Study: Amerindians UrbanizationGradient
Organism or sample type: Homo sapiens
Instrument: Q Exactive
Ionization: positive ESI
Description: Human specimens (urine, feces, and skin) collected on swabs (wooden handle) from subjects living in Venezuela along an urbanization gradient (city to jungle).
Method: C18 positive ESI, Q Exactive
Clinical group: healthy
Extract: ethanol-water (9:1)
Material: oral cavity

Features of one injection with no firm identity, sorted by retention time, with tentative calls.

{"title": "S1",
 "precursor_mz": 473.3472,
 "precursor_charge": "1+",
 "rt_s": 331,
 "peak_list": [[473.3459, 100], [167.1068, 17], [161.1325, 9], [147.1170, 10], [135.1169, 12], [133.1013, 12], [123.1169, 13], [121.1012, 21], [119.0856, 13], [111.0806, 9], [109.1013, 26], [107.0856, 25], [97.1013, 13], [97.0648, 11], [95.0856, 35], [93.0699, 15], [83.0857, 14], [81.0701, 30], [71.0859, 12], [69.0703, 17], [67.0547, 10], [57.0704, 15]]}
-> C24H50NaO7+; most likely C24H50O7 as [M+Na]+. No structure assigned. Another ion of the same compound would help confirm this.
Peak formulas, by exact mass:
57.0704 C4H9+
67.0547 C5H7+
69.0703 C5H9+
71.0859 C5H11+
81.0701 C6H9+
83.0857 C6H11+
93.0699 C7H9+
95.0856 C7H11+
97.0648 C6H9O+
97.1013 C7H13+
107.0856 C8H11+
109.1013 C8H13+
111.0806 C7H11O+
119.0856 C9H11+
123.1169 C9H15+
135.1169 C10H15+
147.1170 C11H15+
161.1325 C12H17+
167.1068 C10H15O2+
473.3459 C24H50NaO7+ precursor

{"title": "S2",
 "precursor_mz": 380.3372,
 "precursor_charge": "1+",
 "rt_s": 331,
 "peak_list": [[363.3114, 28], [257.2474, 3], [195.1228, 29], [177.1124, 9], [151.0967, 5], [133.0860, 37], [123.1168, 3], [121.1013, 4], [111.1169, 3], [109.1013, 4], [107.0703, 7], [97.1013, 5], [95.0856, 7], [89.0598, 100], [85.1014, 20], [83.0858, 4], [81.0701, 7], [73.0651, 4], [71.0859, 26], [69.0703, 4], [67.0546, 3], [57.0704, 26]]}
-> [M+NH4]+ of C20H42O5; probably 3,6,9,12-Tetraoxatetracosan-1-ol, CCCCCCCCCCCCOCCOCCOCCOCCO or a near isomer. Likely class: Organooxygen compounds.
Chance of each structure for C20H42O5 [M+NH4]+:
3,6,9,12-Tetraoxatetracosan-1-ol, CCCCCCCCCCCCOCCOCCOCCOCCO: 0.78
2-[2-[2-[2-(5-methylundecoxy)ethoxy]ethoxy]ethoxy]ethanol, CCCCCCC(C)CCCCOCCOCCOCCOCCO: 0.05
not listed: 0.17
Peak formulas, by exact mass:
57.0704 C4H9+
69.0703 C5H9+
71.0859 C5H11+
81.0701 C6H9+
83.0858 C6H11+
85.1014 C6H13+
95.0856 C7H11+
97.1013 C7H13+
107.0703 C4H11O3+
109.1013 C8H13+
151.0967 C6H15O4+
195.1228 C8H19O5+
363.3114 C20H43O5+

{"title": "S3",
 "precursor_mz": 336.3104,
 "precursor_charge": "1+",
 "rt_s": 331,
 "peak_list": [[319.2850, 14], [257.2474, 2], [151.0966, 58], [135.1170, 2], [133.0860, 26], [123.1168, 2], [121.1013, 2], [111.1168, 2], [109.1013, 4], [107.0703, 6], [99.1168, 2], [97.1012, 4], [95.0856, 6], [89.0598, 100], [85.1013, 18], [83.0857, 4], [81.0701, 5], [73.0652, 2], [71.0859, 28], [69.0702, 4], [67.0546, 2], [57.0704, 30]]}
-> [M+NH4]+ of C18H38O4; probably Triethylene Glycol Monododecyl Ether, CCCCCCCCCCCCOCCOCCOCCO or a near isomer. Likely class: Organooxygen compounds.
Chance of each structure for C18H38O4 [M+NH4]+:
Triethylene Glycol Monododecyl Ether, CCCCCCCCCCCCOCCOCCOCCO: 0.79
2-[2-[2-(10-methylundecoxy)ethoxy]ethoxy]ethanol, CC(C)CCCCCCCCCOCCOCCOCCO: 0.03
not listed: 0.18
Peak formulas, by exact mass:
57.0704 C4H9+
69.0702 C5H9+
71.0859 C5H11+
81.0701 C6H9+
83.0857 C6H11+
85.1013 C6H13+
95.0856 C7H11+
97.1012 C7H13+
107.0703 C4H11O3+
151.0966 C6H15O4+
319.2850 C18H39O4+

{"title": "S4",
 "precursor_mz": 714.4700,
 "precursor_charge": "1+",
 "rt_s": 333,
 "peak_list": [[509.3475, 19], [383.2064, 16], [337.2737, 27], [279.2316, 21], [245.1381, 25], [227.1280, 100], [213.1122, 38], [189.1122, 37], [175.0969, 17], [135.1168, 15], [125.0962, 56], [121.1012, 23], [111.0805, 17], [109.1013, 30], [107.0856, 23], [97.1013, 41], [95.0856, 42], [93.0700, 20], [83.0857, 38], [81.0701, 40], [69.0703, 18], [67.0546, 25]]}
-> Tentatively Antioxidant 697, CC(C)(C)c1cc(CCC(=O)OCCNC(=O)C(=O)NCCOC(=O)CCc2cc(C(C)(C)C)c(O)c(C(C)(C)C)c2)cc(C(C)(C)C)c1O (C40H60N2O8, [M+NH4]+). A better scan would help confirm this.
Chance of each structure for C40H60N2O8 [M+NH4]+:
Antioxidant 697, CC(C)(C)c1cc(CCC(=O)OCCNC(=O)C(=O)NCCOC(=O)CCc2cc(C(C)(C)C)c(O)c(C(C)(C)C)c2)cc(C(C)(C)C)c1O: 0.70
not listed: 0.30
Peak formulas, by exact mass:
67.0546 C5H7+
69.0703 C5H9+
81.0701 C6H9+
83.0857 C6H11+
93.0700 C7H9+
95.0856 C7H11+
97.1013 C7H13+
107.0856 C8H11+
109.1013 C8H13+
111.0805 C7H11O+
135.1168 C10H15+
175.0969 C8H15O4+
189.1122 C9H17O4+
213.1122 C11H17O4+
227.1280 C12H19O4+
245.1381 C12H21O5+
279.2316 C18H31O2+
337.2737 C21H37O3+
383.2064 C20H31O7+
509.3475 C29H49O7+

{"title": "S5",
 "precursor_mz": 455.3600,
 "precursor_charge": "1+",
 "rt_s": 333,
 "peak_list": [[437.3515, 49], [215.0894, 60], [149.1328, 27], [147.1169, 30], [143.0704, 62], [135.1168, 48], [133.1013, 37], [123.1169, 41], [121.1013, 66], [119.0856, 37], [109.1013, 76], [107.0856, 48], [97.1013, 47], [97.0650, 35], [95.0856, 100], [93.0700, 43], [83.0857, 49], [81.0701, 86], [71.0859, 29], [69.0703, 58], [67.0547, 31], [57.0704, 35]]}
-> Precursor loses H2O to 437.3515. Low-mass fragments fit 149.1328 C11H17+, 147.1169 C11H15+, 135.1168 C10H15+, 123.1169 C9H15+, 119.0856 C9H11+, 109.1013 C8H13+, 107.0856 C8H11+, 97.1013 C7H13+, 95.0856 C7H11+, 93.0700 C7H9+, 83.0857 C6H11+, 81.0701 C6H9+, 71.0859 C5H11+, 69.0703 C5H9+, 67.0547 C5H7+, 57.0704 C4H9+. Ranked ion formulas (unconfirmed): C24H47N4O4+ (score 0.21, explains 100%).

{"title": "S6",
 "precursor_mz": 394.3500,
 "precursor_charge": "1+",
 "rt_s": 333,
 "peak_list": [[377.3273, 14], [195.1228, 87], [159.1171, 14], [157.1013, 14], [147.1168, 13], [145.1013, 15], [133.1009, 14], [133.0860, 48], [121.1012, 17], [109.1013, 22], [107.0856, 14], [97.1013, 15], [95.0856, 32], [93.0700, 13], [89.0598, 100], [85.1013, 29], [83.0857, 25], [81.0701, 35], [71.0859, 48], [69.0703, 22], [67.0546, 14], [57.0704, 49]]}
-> C21H48NO5+; most likely C21H44O5 as [M+NH4]+. No structure assigned. Likely class: Organooxygen compounds. A better scan would help confirm this.
Chance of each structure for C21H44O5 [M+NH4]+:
2-[2-[2-(2-tridecoxyethoxy)ethoxy]ethoxy]ethanol, CCCCCCCCCCCCCOCCOCCOCCOCCO: 0.10
2-[2-[2-(2-tridecan-7-yloxyethoxy)ethoxy]ethoxy]ethanol, CCCCCCC(CCCCCC)OCCOCCOCCOCCO: 0.05
CCCCCCCCCCCC(C)OCCOCCOCCOCCO (in silico): 0.04
not listed: 0.81
Peak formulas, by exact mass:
57.0704 C4H9+
67.0546 C5H7+
69.0703 C5H9+
71.0859 C5H11+
81.0701 C6H9+
83.0857 C6H11+
85.1013 C6H13+
93.0700 C7H9+
95.0856 C7H11+
97.1013 C7H13+
107.0856 C8H11+
109.1013 C8H13+
145.1013 C11H13+
147.1168 C11H15+
159.1171 C12H15+
195.1228 C8H19O5+
377.3273 C21H45O5+

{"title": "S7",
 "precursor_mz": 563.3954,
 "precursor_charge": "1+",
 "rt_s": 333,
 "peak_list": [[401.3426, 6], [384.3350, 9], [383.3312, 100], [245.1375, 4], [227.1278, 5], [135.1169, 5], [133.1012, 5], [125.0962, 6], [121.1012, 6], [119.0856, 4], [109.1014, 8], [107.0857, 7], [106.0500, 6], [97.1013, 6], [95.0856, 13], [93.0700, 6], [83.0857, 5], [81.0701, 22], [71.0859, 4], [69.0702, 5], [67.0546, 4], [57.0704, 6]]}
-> Best ion formula, uncertain: C33H55O7+.
Peak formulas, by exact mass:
57.0704 C4H9+
67.0546 C5H7+
69.0702 C5H9+
71.0859 C5H11+
81.0701 C6H9+
83.0857 C6H11+
93.0700 C7H9+
95.0856 C7H11+
97.1013 C7H13+
107.0857 C8H11+
109.1014 C8H13+
119.0856 C9H11+
135.1169 C10H15+
227.1278 C12H19O4+
383.3312 C27H43O+
401.3426 C27H45O2+

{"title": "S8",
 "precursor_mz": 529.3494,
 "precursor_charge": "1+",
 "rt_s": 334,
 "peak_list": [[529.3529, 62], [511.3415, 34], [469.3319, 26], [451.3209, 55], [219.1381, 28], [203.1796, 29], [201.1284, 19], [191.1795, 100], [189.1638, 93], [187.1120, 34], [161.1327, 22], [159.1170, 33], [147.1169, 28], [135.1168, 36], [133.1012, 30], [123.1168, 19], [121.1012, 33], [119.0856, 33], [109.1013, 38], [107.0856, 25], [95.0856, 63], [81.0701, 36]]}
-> C30H50NaO6+; most likely C30H50O6 as [M+Na]+. No structure assigned. A better scan would help confirm this.
Peak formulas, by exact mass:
81.0701 C6H9+
95.0856 C7H11+
107.0856 C8H11+
109.1013 C8H13+
119.0856 C9H11+
123.1168 C9H15+
135.1168 C10H15+
147.1169 C11H15+
159.1170 C12H15+
161.1327 C12H17+
187.1120 C13H15O+
189.1638 C14H21+
191.1795 C14H23+
201.1284 C14H17O+
203.1796 C15H23+
219.1381 C14H19O2+
511.3415 C30H48NaO5+
529.3529 C30H50NaO6+ precursor
